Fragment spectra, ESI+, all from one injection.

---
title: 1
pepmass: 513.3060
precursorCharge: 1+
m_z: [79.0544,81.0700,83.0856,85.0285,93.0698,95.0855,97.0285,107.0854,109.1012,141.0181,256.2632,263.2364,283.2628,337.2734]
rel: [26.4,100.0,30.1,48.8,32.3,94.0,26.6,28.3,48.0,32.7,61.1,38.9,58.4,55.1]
label: ["C6H7+","C6H9+","C6H11+","C4H5O2+","C7H9+","C7H11+","C5H5O2+","C8H11+","C8H13+","C6H5O4+",null,"C18H31O+","C18H35O2+","C21H37O3+ (C6H8O6 lost)"]
Result: Tentatively CCCCCCCCC=CCCCCCCCC(=O)OCC(O)COC(=O)CC(O)(CC(=O)O)C(=O)O or a related isomer (C27H46O10, [M+H-H2O]+). Class: Fatty Acyls. Confidence 0.50. RT = 12.9 min

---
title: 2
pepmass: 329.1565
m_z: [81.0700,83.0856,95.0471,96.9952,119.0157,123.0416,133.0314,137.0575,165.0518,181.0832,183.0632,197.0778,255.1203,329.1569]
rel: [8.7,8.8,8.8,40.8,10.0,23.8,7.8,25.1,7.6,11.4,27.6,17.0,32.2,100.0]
label: ["C6H9+","C6H11+","C4H8NaO+",null,null,"C5H8NaO2+",null,"C6H10NaO2+ (C8H16O5 lost)","C7H10NaO3+ (C7H16O4 lost)","C8H14NaO3+ (C6H12O4 lost)","C7H12NaO4+ (C7H14O3 lost)","C8H14NaO4+ (C6H12O3 lost)","C11H20NaO5+ (C3H6O2 lost)","C14H26NaO7+ precursor"]
Result: Best ion formula, uncertain: C14H26NaO7+. This ion alone may not settle the call. Confidence 0.70. RT = 13.0 min

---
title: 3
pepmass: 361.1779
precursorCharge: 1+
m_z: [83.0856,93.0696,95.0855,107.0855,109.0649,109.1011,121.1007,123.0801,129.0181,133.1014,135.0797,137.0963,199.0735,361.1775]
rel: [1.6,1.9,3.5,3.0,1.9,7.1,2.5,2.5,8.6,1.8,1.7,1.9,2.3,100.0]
label: ["C6H11+","C7H9+","C7H11+","C8H11+","C7H9O+","C8H13+","C9H13+","C8H11O+","C5H5O4+","C10H13+","C9H11O+","C9H13O+","C8H16KO3+ (C11H14O lost)","C19H30KO4+ precursor"]
Result: Best ion formula, uncertain: C19H30KO4+. This ion alone may not settle the call. Confidence 0.54. RT = 13.0 min

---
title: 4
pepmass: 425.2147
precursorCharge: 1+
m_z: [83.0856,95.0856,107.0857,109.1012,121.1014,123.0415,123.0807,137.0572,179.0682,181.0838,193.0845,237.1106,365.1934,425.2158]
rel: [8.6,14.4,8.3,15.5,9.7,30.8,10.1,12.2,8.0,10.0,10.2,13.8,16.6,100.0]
label: ["C6H11+","C7H11+","C8H11+","C8H13+","C9H13+","C5H8NaO2+","C8H11O+","C6H10NaO2+","C8H12NaO3+","C8H14NaO3+",null,"C11H18NaO4+ (C9H16O4 lost)","C18H30NaO6+ (C2H4O2 lost)","C20H34NaO8+ precursor"]
Result: Best ion formula, uncertain: C20H34NaO8+. Confidence 0.78. RT = 13.1 min

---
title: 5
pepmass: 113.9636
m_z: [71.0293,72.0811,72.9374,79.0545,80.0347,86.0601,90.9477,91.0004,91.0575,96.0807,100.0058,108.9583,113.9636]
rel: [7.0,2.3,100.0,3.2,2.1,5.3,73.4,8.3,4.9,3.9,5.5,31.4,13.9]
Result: Likely iron adduct ion: FeC2H4NO+. Confidence 0.97. RT = 13.1 min

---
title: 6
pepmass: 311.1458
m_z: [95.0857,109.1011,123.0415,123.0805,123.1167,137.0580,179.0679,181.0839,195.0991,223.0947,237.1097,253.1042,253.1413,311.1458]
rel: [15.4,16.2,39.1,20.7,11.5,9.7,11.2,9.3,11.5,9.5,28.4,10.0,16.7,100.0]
label: ["C7H11+","C8H13+","C5H8NaO2+ (C9H16O4 lost)","C8H11O+ (C6H13NaO5 lost)","C9H15+ (C5H9NaO6 lost)","C6H10NaO2+ (C8H14O4 lost)","C8H12NaO3+ (C6H12O3 lost)","C8H14NaO3+ (C6H10O3 lost)","C9H16NaO3+ (C5H8O3 lost)","C10H16NaO4+ (C4H8O2 lost)","C11H18NaO4+ (C3H6O2 lost)","C11H18NaO5+ (C3H6O lost)","C12H22NaO4+ (C2H2O2 lost)","C14H24NaO6+ precursor"]
Result: Best ion formula, uncertain: C14H24NaO6+. A better scan would help confirm this. Confidence 0.73. RT = 13.1 min

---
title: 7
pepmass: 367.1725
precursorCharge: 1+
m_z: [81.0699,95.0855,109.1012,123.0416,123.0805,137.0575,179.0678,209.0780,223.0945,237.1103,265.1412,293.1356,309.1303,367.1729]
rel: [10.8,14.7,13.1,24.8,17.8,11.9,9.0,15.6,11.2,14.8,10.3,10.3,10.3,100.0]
label: ["C6H9+","C7H11+","C8H13+","C5H8NaO2+","C8H11O+","C6H10NaO2+","C8H12NaO3+ (C9H16O4 lost)","C9H14NaO4+ (C8H14O3 lost)","C10H16NaO4+ (C7H12O3 lost)","C11H18NaO4+ (C6H10O3 lost)","C13H22NaO4+ (C4H6O3 lost)","C14H22NaO5+ (C3H6O2 lost)","C14H22NaO6+ (C3H6O lost)","C17H28NaO7+ precursor"]
Result: C17H28NaO7+; most likely C17H28O7 as [M+Na]+. No structure assigned. Confidence 0.86. RT = 13.1 min

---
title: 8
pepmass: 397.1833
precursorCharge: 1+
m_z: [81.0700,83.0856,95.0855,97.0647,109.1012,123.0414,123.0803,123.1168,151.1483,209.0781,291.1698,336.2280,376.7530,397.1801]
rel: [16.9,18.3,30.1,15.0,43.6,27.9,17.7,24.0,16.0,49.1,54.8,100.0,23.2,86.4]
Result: By mass alone: 151.1483 C11H19+, 123.1168 C9H15+, 123.0803 C8H11O+, 109.1012 C8H13+, 97.0647 C6H9O+, 95.0855 C7H11+, 83.0856 C6H11+, 81.0700 C6H9+. No formula scored well. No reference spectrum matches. RT = 13.2 min

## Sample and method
Acquired on: Q Exactive
Study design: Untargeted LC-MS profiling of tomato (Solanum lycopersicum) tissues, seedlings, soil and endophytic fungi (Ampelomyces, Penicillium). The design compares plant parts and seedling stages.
Run type: blank
Method: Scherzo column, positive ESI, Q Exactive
Project: Tomato Endophyte Positive Mode
